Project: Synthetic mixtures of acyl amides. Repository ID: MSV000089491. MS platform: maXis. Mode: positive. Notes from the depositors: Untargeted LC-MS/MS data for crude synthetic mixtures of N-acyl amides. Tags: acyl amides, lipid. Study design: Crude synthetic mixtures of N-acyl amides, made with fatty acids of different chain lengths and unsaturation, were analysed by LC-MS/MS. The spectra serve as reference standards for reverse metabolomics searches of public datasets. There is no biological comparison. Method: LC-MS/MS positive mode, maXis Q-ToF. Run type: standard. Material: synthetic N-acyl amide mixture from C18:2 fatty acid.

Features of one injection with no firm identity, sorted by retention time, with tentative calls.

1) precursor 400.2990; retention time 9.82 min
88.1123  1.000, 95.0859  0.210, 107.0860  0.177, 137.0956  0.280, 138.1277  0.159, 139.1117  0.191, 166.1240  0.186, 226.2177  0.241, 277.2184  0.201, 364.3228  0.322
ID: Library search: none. No confident formula. Fragments with one fitting formula: 139.1117 C9H15O+, 138.1277 C9H16N+, 107.0860 C8H11+, 95.0859 C7H11+, 88.1123 C5H14N+.

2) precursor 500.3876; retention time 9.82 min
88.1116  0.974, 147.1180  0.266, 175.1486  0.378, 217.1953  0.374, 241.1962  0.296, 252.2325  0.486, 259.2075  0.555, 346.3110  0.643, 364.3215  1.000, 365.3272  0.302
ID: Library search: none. No confident formula. Fragments with one fitting formula: 88.1116 C5H14N+.

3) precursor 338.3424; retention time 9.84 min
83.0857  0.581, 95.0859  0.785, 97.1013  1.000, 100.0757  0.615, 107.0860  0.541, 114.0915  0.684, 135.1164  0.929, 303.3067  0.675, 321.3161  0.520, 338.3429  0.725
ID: C22H44NO+; most likely C22H43NO as [M+H]+. No structure assigned. Class: Fatty Acyls.
Peak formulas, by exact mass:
- m/z 338.3429 C22H44NO+ (precursor)
- m/z 321.3161 C22H41O+
- m/z 135.1164 C10H15+
- m/z 114.0915 C6H12NO+
- m/z 107.0860 C8H11+
- m/z 100.0757 C5H10NO+
- m/z 97.1013 C7H13+
- m/z 95.0859 C7H11+
- m/z 83.0857 C6H11+

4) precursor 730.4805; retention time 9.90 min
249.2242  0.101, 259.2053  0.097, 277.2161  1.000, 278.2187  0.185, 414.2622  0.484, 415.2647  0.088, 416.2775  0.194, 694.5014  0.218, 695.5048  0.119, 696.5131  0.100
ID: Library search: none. No confident formula. Precursor loses HCl to 694.5014.

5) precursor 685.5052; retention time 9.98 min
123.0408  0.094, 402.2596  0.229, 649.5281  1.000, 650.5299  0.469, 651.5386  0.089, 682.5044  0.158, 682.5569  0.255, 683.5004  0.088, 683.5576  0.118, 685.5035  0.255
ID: Likely inorganic or metal-containing ion.

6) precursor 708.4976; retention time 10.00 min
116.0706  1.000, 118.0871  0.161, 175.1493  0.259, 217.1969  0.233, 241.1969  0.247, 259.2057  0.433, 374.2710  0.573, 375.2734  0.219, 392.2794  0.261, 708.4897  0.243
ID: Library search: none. No confident formula. Fragments with one fitting formula: 116.0706 C5H10NO2+.

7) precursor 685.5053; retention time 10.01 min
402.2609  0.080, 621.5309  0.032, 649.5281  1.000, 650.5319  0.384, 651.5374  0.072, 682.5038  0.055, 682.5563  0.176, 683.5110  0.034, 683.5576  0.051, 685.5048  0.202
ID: Likely inorganic or metal-containing ion.

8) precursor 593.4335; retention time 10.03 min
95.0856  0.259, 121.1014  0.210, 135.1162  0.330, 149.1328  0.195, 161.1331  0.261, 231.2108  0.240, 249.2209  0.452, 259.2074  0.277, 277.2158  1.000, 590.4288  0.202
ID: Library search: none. No confident formula. Fragments with one fitting formula: 149.1328 C11H17+, 135.1162 C10H15+, 121.1014 C9H13+, 95.0856 C7H11+.
